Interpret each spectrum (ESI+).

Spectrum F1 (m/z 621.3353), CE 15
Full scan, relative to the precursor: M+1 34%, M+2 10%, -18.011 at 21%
strong (>30%): 523.357 [C29H51N2O4S+ (H3PO4 lost)] 261.129 524.360 621.341
medium (5-30%): 184.100 159.061 185.100 [C10H17OS+] 105.073 [C5H13S+] 231.121 114.041 525.362 183.041 205.086 201.093 [C10H17O2S+]
Interpretation: [M+H]+ of C29H53N2O8PS; a weak lead is CCCCCC=CCC=CCCCCCCCC(=O)SCCNC(=O)CCNC(=O)C(O)C(C)(C)COP(=O)(O)O or something close to it. Likely class: Carboxylic acids and derivatives. Confidence 0.52. Retention time: 11.3 min.
Candidates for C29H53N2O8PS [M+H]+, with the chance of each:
- CCCCCC=CCC=CCCCCCCCC(=O)SCCNC(=O)CCNC(=O)C(O)C(C)(C)COP(=O)(O)O: 0.39
- none of these: 0.61

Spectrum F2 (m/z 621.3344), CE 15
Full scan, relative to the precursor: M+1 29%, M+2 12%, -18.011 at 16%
strong (>30%): 523.353 [C29H51N2O4S+ (H3PO4 lost)] 261.126 524.360 525.368
medium (5-30%): 523.367 188.105 [C12H14NO+] 124.075 [C7H10NO+] 244.181 186.078 621.328 [C29H54N2O8PS+ (precursor)] 183.045 120.978 334.241 [C17H36NO3S+] 159.061
Interpretation: [M+H]+ of C29H53N2O8PS; a weak lead is CCCCCC=CCC=CCCCCCCCC(=O)SCCNC(=O)CCNC(=O)C(O)C(C)(C)COP(=O)(O)O or something close to it. Likely class: Carboxylic acids and derivatives. A better scan would help confirm this. Confidence 0.67. Retention time: 11.3 min.
Candidates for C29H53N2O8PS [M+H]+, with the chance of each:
- CCCCCC=CCC=CCCCCCCCC(=O)SCCNC(=O)CCNC(=O)C(O)C(C)(C)COP(=O)(O)O: 0.67
- none of these: 0.33

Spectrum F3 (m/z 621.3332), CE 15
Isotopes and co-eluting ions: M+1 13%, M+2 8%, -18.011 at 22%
strong (>30%): 523.356 [C29H51N2O4S+ (H3PO4 lost)] 261.129
medium (5-30%): 575.404 524.362 472.288 184.094 142.086 [C7H12NO2+] 621.336 [C29H54N2O8PS+ (precursor)] 421.291 505.343 575.103 109.029 [C6H5O2+] 261.118 240.129
Interpretation: [M+H]+ of C29H53N2O8PS; a weak lead is CCCCCC=CCC=CCCCCCCCC(=O)SCCNC(=O)CCNC(=O)C(O)C(C)(C)COP(=O)(O)O or something close to it. Likely class: Carboxylic acids and derivatives. A better scan would help confirm this. Confidence 0.67. Retention time: 11.2 min.
Candidates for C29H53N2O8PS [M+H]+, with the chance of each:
- CCCCCC=CCC=CCCCCCCCC(=O)SCCNC(=O)CCNC(=O)C(O)C(C)(C)COP(=O)(O)O: 0.67
- none of these: 0.33

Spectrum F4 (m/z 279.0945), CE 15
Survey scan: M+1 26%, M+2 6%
strong (>30%): 201.048 [C12H10OP+ (C6H6 lost)] 279.095 [C18H16OP+ (precursor)] 173.055 202.054 201.042
medium (5-30%): 95.005 128.064 123.119 71.942 77.039 123.085 213.039 202.045 183.105
Interpretation: [M+H]+ of C18H15OP; best candidate, uncertain: Triphenylphosphine oxide, O=P(c1ccccc1)(c1ccccc1)c1ccccc1. Likely class: Benzene and substituted derivatives. Confidence 0.62. Retention time: 11.3 min.
Candidates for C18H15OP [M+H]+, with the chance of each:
- Triphenylphosphine oxide, O=P(c1ccccc1)(c1ccccc1)c1ccccc1: 0.62
- none of these: 0.38

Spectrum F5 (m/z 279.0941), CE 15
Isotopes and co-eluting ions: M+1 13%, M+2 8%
strong (>30%): 201.046 [C12H10OP+ (C6H6 lost)] 279.094 [C18H16OP+ (precursor)] 173.051
medium (5-30%): 202.050 183.039 133.024 184.072 174.055 132.928 240.888 171.035 172.043 259.241 135.081
Interpretation: [M+H]+ of C18H15OP; best candidate, uncertain: Triphenylphosphine oxide, O=P(c1ccccc1)(c1ccccc1)c1ccccc1. Likely class: Benzene and substituted derivatives. A better scan would help confirm this. Confidence 0.58. Retention time: 11.3 min.
Candidates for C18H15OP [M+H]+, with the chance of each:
- Triphenylphosphine oxide, O=P(c1ccccc1)(c1ccccc1)c1ccccc1: 0.58
- none of these: 0.42

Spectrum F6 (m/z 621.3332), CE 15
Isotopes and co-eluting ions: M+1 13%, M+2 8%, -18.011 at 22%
strong (>30%): 523.358 [C29H51N2O4S+ (H3PO4 lost)] 261.126 524.358
medium (5-30%): 169.165 86.072 621.338 [C29H54N2O8PS+ (precursor)] 261.121 88.017 525.352 98.024 [C4H4NO2+] 569.247 443.250 263.127 243.125
Interpretation: [M+H]+ of C29H53N2O8PS; a weak lead is CCCCCC=CCC=CCCCCCCCC(=O)SCCNC(=O)CCNC(=O)C(O)C(C)(C)COP(=O)(O)O or something close to it. Likely class: Carboxylic acids and derivatives. A better scan would help confirm this. Confidence 0.67. Retention time: 11.2 min.
Candidates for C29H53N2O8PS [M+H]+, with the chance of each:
- CCCCCC=CCC=CCCCCCCCC(=O)SCCNC(=O)CCNC(=O)C(O)C(C)(C)COP(=O)(O)O: 0.67
- none of these: 0.33

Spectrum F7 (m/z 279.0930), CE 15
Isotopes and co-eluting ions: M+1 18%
strong (>30%): 279.095 [C18H16OP+ (precursor)] 201.047 [C12H10OP+ (C6H6 lost)]
medium (5-30%): 202.048 154.077 95.006 248.161 173.126 183.035 77.039 135.119 210.063 156.867
weak (<5%): 241.066 128.059
Interpretation: [M+H]+ of C18H15OP; best candidate, uncertain: Triphenylphosphine oxide, O=P(c1ccccc1)(c1ccccc1)c1ccccc1. Likely class: Benzene and substituted derivatives. Confidence 0.62. Retention time: 11.2 min.
Candidates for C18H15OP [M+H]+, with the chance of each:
- Triphenylphosphine oxide, O=P(c1ccccc1)(c1ccccc1)c1ccccc1: 0.62
- none of these: 0.38

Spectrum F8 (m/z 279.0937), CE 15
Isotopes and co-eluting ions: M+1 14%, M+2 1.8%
strong (>30%): 201.046 [C12H10OP+ (C6H6 lost)] 279.094 [C18H16OP+ (precursor)]
medium (5-30%): 202.050 129.068 128.060 173.057 183.035 173.049 81.068
weak (<5%): 189.075 178.084 157.056 202.046 159.026
Interpretation: [M+H]+ of C18H15OP; best candidate, uncertain: Triphenylphosphine oxide, O=P(c1ccccc1)(c1ccccc1)c1ccccc1. A better scan would help confirm this. Confidence 0.58. Retention time: 11.3 min.
Candidates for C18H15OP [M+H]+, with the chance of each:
- Triphenylphosphine oxide, O=P(c1ccccc1)(c1ccccc1)c1ccccc1: 0.58
- none of these: 0.42

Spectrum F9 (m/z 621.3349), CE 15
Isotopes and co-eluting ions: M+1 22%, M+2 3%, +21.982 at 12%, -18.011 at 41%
strong (>30%): 523.357 [C29H51N2O4S+ (H3PO4 lost)] 524.362
medium (5-30%): 525.361 261.131 263.120 184.097 [C9H14NO3+] 457.292 215.119 421.287 261.123 159.062 576.098 283.030 296.835
Interpretation: [M+H]+ of C29H53N2O8PS; a weak lead is CCCCCC=CCC=CCCCCCCCC(=O)SCCNC(=O)CCNC(=O)C(O)C(C)(C)COP(=O)(O)O or something close to it. A better scan would help confirm this. Confidence 0.67. Retention time: 11.3 min.
Candidates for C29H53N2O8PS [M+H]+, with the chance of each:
- CCCCCC=CCC=CCCCCCCCC(=O)SCCNC(=O)CCNC(=O)C(O)C(C)(C)COP(=O)(O)O: 0.67
- none of these: 0.33

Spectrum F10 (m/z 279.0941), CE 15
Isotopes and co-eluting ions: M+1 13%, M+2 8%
strong (>30%): 201.047 [C12H10OP+ (C6H6 lost)] 152.837 279.095 [C18H16OP+ (precursor)]
medium (5-30%): 202.047 185.051 173.053 219.081 189.878 232.074 202.053 171.868 244.087 174.053 174.046
Interpretation: [M+H]+ of C18H15OP; best candidate, uncertain: Triphenylphosphine oxide, O=P(c1ccccc1)(c1ccccc1)c1ccccc1. Likely class: Benzene and substituted derivatives. Confidence 0.62. Retention time: 11.2 min.
Candidates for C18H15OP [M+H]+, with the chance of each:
- Triphenylphosphine oxide, O=P(c1ccccc1)(c1ccccc1)c1ccccc1: 0.62
- 2-diphenylphosphanylphenol, Oc1ccccc1P(c1ccccc1)c1ccccc1: 0.05
- 4-diphenylphosphanylphenol, Oc1ccc(P(c2ccccc2)c2ccccc2)cc1: 0.04
- none of these: 0.29

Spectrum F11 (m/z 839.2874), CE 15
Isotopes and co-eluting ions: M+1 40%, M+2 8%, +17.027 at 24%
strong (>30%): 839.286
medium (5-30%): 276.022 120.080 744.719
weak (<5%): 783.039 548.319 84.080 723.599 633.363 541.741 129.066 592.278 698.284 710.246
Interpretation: Neutral losses: C5H7NO3 to 710.246. Retention time: 11.3 min.

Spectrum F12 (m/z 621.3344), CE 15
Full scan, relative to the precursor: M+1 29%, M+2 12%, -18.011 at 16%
strong (>30%): 523.357 [C29H51N2O4S+ (H3PO4 lost)] 524.359 261.127
medium (5-30%): 621.341 525.346 525.361 262.128 293.774 371.055 243.114 345.928 443.253 142.085 [C7H12NO2+] 359.108 [C16H24O5PS+]
Interpretation: [M+H]+ of C29H53N2O8PS; a weak lead is CCCCCC=CCC=CCCCCCCCC(=O)SCCNC(=O)CCNC(=O)C(O)C(C)(C)COP(=O)(O)O or something close to it. Likely class: Carboxylic acids and derivatives. Confidence 0.52. Retention time: 11.3 min.
Candidates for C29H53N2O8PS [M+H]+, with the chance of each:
- CCCCCC=CCC=CCCCCCCCC(=O)SCCNC(=O)CCNC(=O)C(O)C(C)(C)COP(=O)(O)O: 0.39
- none of these: 0.61

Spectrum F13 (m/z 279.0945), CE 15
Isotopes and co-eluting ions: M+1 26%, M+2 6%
strong (>30%): 201.047 [C12H10OP+ (C6H6 lost)] 279.095 [C18H16OP+ (precursor)]
medium (5-30%): 173.051 128.061 171.034 98.006 172.044 241.072 202.048 184.068 215.083 77.039
weak (<5%): 202.054 151.177
Interpretation: [M+H]+ of C18H15OP; best candidate, uncertain: Triphenylphosphine oxide, O=P(c1ccccc1)(c1ccccc1)c1ccccc1. Likely class: Benzene and substituted derivatives. Confidence 0.68. Retention time: 11.3 min.
Candidates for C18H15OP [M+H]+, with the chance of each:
- Triphenylphosphine oxide, O=P(c1ccccc1)(c1ccccc1)c1ccccc1: 0.68
- none of these: 0.32

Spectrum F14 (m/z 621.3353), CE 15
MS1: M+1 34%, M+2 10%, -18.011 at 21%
strong (>30%): 523.357 [C29H51N2O4S+ (H3PO4 lost)] 360.708 261.123
medium (5-30%): 183.044 261.130 375.768 524.353 621.336 [C29H54N2O8PS+ (precursor)] 525.355 524.368 359.103 360.666 159.059 [C6H11N2OS+] 246.227 [C14H32NS+]
Interpretation: [M+H]+ of C29H53N2O8PS; a weak lead is CCCCCC=CCC=CCCCCCCCC(=O)SCCNC(=O)CCNC(=O)C(O)C(C)(C)COP(=O)(O)O or something close to it. Likely class: Carboxylic acids and derivatives. A better scan would help confirm this. Confidence 0.67. Retention time: 11.2 min.
Candidates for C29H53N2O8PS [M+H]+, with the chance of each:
- CCCCCC=CCC=CCCCCCCCC(=O)SCCNC(=O)CCNC(=O)C(O)C(C)(C)COP(=O)(O)O: 0.67
- none of these: 0.33

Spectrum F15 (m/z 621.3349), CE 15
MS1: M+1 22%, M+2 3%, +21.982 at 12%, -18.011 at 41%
strong (>30%): 523.359 [C29H51N2O4S+ (H3PO4 lost)] 261.127
medium (5-30%): 555.461 524.362 341.309 525.357 399.195 123.118 [C9H15+] 160.062 178.028 513.912 525.314 447.865 243.119
Interpretation: [M+H]+ of C29H53N2O8PS; a weak lead is CCCCCC=CCC=CCCCCCCCC(=O)SCCNC(=O)CCNC(=O)C(O)C(C)(C)COP(=O)(O)O or something close to it. A better scan would help confirm this. Confidence 0.67. Retention time: 11.3 min.
Candidates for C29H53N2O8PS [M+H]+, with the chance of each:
- CCCCCC=CCC=CCCCCCCCC(=O)SCCNC(=O)CCNC(=O)C(O)C(C)(C)COP(=O)(O)O: 0.67
- none of these: 0.33

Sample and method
MS platform: Waters SYNAPT G2-S
